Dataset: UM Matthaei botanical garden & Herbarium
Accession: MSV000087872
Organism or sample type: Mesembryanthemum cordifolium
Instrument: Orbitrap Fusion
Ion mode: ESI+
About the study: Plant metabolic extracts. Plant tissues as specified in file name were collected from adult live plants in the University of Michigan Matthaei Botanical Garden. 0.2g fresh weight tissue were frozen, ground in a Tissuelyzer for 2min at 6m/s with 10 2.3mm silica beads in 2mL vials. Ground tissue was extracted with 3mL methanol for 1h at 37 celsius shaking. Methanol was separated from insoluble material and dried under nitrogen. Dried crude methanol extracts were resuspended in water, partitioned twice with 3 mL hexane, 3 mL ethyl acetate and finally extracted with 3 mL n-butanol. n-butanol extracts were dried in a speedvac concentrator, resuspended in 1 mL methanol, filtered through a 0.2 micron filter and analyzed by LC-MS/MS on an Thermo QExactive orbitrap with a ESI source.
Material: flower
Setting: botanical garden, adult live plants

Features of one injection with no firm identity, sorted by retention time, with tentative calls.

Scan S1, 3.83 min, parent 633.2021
85.0289, 5 (C4H5O2+) / 137.0592, 4 / 145.0281, 3 / 177.0544, 99 (C10H9O3+) / 189.0544, 4 / 230.8072, 3 / 231.0647, 40 (C13H11O4+) / 246.1491, 4 / 261.1526, 3 / 291.0857, 100 (C15H15O6+) / 309.0954, 16 / 344.6651, 3 / 541.1951, 4 / 564.0461, 4
-> Tentative composition C27H37O17+. Likely class: Cinnamic acids and derivatives. Confidence 0.78.

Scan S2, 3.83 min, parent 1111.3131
96.1288, 5 / 177.0542, 45 (C10H9O3+) / 231.0663, 19 (C13H11O4+) / 291.0858, 100 (C15H15O6+) / 309.0965, 15 (C15H17O7+) / 317.0643, 47 (C16H13O7+) / 471.1568, 8 (C14H31O17+) / 532.8477, 6 / 640.4456, 8
-> [M+H]+ of C49H58O29; a weak lead is COc1cc(C=CC(=O)OCC2OC(Oc3c(-c4ccc(OC5OC(CO)C(O)C(O)C5O)cc4)oc4cc(OC5OC(CO)C(OC6OC(CO)C(O)C(O)C6O)C(O)C5O)cc(O)c4c3=O)C(O)C(O)C2O)ccc1O or something close to it. Likely class: Flavonoids. Confidence 0.53.

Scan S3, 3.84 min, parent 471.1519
85.0287, 4 (C4H5O2+) / 145.0287, 4 / 151.8754, 2 / 177.0546, 68 (C10H9O3+) / 219.0183, 2 / 231.0654, 22 (C13H11O4+) / 235.7885, 2 / 237.0284, 4 / 263.0945, 2 / 281.1061, 4 / 289.0711, 3 / 291.0854, 30 (C15H15O6+) / 305.1051, 3 / 309.0972, 4 (C15H17O7+) / 385.2938, 3 / 425.0902, 5 / 425.1476, 100 / 443.1591, 12 / 449.7089, 2
-> The ion is C21H27O12+. A better scan would help confirm this. Confidence 0.91.
